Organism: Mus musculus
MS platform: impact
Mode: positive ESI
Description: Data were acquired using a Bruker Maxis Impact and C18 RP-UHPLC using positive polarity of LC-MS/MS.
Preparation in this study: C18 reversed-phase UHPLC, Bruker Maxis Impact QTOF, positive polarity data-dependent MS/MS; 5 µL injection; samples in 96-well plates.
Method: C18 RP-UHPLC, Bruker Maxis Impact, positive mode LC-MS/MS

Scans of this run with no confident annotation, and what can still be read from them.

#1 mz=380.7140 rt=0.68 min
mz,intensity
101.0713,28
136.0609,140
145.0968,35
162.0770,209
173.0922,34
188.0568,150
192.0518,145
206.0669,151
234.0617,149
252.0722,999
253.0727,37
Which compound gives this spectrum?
Fragments with one fitting formula: 162.0770 C7H8N5+, 136.0609 C5H6N5+.

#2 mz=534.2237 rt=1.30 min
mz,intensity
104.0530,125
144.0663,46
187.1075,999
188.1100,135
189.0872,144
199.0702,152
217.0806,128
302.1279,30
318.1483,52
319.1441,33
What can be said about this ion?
Ion C21H36N5O9S+, likely [M+H]+ of C21H35N5O9S; structure open. Estimated probability 0.73.
Peaks: 104.0530 = C4H10NS+; 187.1075 = C8H15N2O3+; 189.0872 = C7H13N2O4+; 199.0702 = C8H11N2O4+; 217.0806 = C8H13N2O5+

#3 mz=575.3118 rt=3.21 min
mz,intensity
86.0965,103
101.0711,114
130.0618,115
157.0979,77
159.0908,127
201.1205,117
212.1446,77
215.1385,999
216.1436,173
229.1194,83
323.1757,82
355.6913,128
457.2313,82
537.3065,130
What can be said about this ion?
Fragments with one fitting formula: 159.0908 C10H11N2+, 101.0711 C4H9N2O+, 86.0965 C5H12N+.

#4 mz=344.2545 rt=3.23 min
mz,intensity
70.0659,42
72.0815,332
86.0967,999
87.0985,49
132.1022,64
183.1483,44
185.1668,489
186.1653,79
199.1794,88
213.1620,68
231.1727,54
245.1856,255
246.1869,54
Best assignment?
[M+H]+ of C17H33N3O4; a weak lead is Val-Leu-Ile, CCC(C)C(NC(=O)C(CC(C)C)NC(=O)C(N)C(C)C)C(=O)O or something close to it. Estimated probability 0.52.
Peaks: 72.0815 = C4H10N+; 86.0967 = C5H12N+; 132.1022 = C6H14NO2+; 183.1483 = C10H19N2O+; 199.1794 = C11H23N2O+; 231.1727 = C16H23O+; 245.1856 = C12H25N2O3+ (loss of C5H9NO)
Possible structures for C17H33N3O4 [M+H]+ (probability): Val-Ile-Ile, CCC(C)C(NC(=O)C(NC(=O)C(N)C(C)C)C(C)CC)C(=O)O: 0.06; Val-Ile-Leu, CCC(C)C(NC(=O)C(N)C(C)C)C(=O)NC(CC(C)C)C(=O)O: 0.04; Val-Leu-Ile, CCC(C)C(NC(=O)C(CC(C)C)NC(=O)C(N)C(C)C)C(=O)O: 0.03; other: 0.87

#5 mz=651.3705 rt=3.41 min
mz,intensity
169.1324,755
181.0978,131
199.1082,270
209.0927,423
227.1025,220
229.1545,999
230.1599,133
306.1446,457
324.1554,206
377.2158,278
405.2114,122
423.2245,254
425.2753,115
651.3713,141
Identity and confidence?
Best ion formula, uncertain: C31H51N6O9+. Estimated probability 0.62.
Peaks: 169.1324 = C9H17N2O+; 229.1545 = C11H21N2O3+; 306.1446 = C15H20N3O4+; 423.2245 = C22H33NO7+•; 425.2753 = C21H37N4O5+; 651.3713 = C31H51N6O9+ (precursor)

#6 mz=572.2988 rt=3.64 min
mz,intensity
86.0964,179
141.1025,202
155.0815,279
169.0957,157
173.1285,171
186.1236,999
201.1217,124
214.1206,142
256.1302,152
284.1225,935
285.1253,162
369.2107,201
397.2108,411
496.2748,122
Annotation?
Fragments with one fitting formula: 173.1285 C8H17N2O2+, 155.0815 C7H11N2O2+, 86.0964 C5H12N+.

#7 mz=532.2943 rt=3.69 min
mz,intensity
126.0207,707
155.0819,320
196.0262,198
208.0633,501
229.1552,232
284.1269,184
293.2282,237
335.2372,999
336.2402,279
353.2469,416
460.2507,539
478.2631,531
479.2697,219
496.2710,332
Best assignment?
Ion C26H46NO8S+, likely [M+H]+ of C26H45NO8S; structure open. Estimated probability 0.96.
Peaks: 126.0207 = C2H8NO3S+; 196.0262 = C5H10NO5S+; 208.0633 = C7H14NO4S+; 284.1269 = C17H18NO3+; 293.2282 = C19H33S+; 353.2469 = C24H33O2+; 460.2507 = C26H38NO4S+ (loss of H8O4); 479.2697 = C26H41NO5S+•; 496.2710 = C26H42NO6S+ (loss of 2 H2O)

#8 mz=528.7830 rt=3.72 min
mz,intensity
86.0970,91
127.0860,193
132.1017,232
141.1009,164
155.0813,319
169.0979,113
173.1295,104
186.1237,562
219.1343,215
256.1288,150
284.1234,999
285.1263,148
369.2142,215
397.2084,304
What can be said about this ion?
Fragments with one fitting formula: 155.0813 C7H11N2O2+, 132.1017 C6H14NO2+, 127.0860 C6H11N2O+.

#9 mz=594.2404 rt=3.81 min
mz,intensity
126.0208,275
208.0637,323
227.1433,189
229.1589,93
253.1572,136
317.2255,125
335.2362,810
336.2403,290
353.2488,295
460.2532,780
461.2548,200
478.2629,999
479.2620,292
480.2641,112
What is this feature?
Ion C26H44NO10S2+, likely [M+H]+ of C26H43NO10S2; structure open. Class: Steroids and steroid derivatives. Estimated probability 0.73.
Peaks: 126.0208 = C2H8NO3S+; 208.0637 = C7H14NO4S+; 229.1589 = C16H21O+; 253.1572 = C18H21O+; 317.2255 = C24H29+; 335.2362 = C24H31O+; 353.2488 = C21H37O2S+; 479.2620 = C26H39O8+
Possible structures for C26H43NO10S2 [M+H]+ (probability): CC(CCC(=O)NCCS(=O)(=O)O)C1CCC2C3C(=O)CC4CC(OS(=O)(=O)O)CCC4(C)C3CC(O)C12C (in silico): 0.11; other: 0.89

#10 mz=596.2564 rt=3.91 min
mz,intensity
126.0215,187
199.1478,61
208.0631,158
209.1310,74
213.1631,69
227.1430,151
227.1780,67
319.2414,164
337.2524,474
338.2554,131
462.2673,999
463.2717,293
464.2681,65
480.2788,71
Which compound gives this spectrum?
[M+H]+ of C26H45NO10S2; a weak lead is 3-Sulfocholyltaurine, CC(CCC(=O)NCCS(=O)(=O)O)C1CCC2C3C(O)CC4CC(OS(=O)(=O)O)CCC4(C)C3CC(O)C12C or something close to it. Class: Steroids and steroid derivatives. Estimated probability 0.53.
Peaks: 126.0215 = C2H8NO3S+; 199.1478 = C15H19+; 208.0631 = C7H14NO4S+; 209.1310 = C16H17+; 213.1631 = C16H21+; 227.1430 = C16H19O+; 227.1780 = C17H23+; 319.2414 = C24H31+; 337.2524 = C24H33O+; 462.2673 = C22H40NO9+
Possible structures for C26H45NO10S2 [M+H]+ (probability): 3-Sulfocholyltaurine, CC(CCC(=O)NCCS(=O)(=O)O)C1CCC2C3C(O)CC4CC(OS(=O)(=O)O)CCC4(C)C3CC(O)C12C: 0.40; CC(CCC(=O)NCCS(=O)(=O)O)C1CCC2C3C(OS(=O)(=O)O)CC4CC(O)CCC4(C)C3CC(O)C12C: 0.13; CC(CCC(=O)NCCS(=O)(=O)O)C1CCC2C3C(OS(=O)(=O)O)C(O)C4CC(O)CCC4(C)C3CCC12C: 0.06; other: 0.41

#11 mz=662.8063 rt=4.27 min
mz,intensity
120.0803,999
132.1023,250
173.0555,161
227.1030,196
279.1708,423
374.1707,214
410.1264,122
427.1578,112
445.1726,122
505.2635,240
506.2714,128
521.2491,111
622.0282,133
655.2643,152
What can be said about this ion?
Fragments with one fitting formula: 173.0555 C6H9N2O4+, 120.0803 C8H10N+.

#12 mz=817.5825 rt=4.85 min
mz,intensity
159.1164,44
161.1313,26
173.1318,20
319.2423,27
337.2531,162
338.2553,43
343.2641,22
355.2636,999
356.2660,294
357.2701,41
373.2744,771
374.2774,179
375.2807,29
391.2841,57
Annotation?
The ion is C48H81O10+.

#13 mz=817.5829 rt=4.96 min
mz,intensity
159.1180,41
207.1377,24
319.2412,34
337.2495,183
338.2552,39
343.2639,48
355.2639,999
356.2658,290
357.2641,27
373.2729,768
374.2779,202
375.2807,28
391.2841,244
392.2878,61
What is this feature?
The ion is C48H81O10+. This scan alone may not settle the call.

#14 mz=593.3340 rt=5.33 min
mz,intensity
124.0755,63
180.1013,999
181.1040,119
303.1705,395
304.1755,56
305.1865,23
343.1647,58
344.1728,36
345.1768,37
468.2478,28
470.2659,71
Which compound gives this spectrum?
Tentatively Urobilinogen, CCC1=C(C)C(Cc2[nH]c(Cc3[nH]c(CC4NC(=O)C(C)=C4CC)c(C)c3CCC(=O)O)c(CCC(=O)O)c2C)NC1=O (C33H44N4O6, [M+H]+). Estimated probability 0.65.
Peaks: 124.0755 = C7H10NO+; 180.1013 = C10H14NO2+; 343.1647 = C19H23N2O4+
Possible structures for C33H44N4O6 [M+H]+ (probability): Urobilinogen, CCC1=C(C)C(Cc2[nH]c(Cc3[nH]c(CC4NC(=O)C(C)=C4CC)c(C)c3CCC(=O)O)c(CCC(=O)O)c2C)NC1=O: 0.65; CCC1=C(C)C(Cc2[nH]c(Cc3[nH]c(CC4NC(=O)C(CC)=C4C)c(C)c3CCC(=O)O)c(CCC(=O)O)c2C)NC1=O: 0.06; other: 0.29

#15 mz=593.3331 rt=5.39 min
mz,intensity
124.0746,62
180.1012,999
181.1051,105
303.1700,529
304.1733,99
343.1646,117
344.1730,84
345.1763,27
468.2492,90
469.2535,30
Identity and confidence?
Tentatively Urobilinogen, CCC1=C(C)C(Cc2[nH]c(Cc3[nH]c(CC4NC(=O)C(C)=C4CC)c(C)c3CCC(=O)O)c(CCC(=O)O)c2C)NC1=O (C33H44N4O6, [M+H]+). Estimated probability 0.65.
Peaks: 124.0746 = C7H10NO+; 180.1012 = C10H14NO2+; 303.1700 = C17H23N2O3+; 343.1646 = C19H23N2O4+
Possible structures for C33H44N4O6 [M+H]+ (probability): Urobilinogen, CCC1=C(C)C(Cc2[nH]c(Cc3[nH]c(CC4NC(=O)C(C)=C4CC)c(C)c3CCC(=O)O)c(CCC(=O)O)c2C)NC1=O: 0.65; CCC1=C(C)C(Cc2[nH]c(Cc3[nH]c(CC4NC(=O)C(CC)=C4C)c(C)c3CCC(=O)O)c(CCC(=O)O)c2C)NC1=O: 0.06; other: 0.29
